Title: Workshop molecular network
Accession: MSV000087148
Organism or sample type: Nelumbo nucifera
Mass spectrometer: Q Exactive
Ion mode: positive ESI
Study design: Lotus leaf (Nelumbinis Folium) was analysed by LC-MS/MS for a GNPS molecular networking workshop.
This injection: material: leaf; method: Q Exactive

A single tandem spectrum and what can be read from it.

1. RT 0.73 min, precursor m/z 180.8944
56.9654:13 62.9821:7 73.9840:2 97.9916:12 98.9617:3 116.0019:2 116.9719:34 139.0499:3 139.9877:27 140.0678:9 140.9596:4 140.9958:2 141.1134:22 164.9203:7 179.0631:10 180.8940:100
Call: Formula: undetermined. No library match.
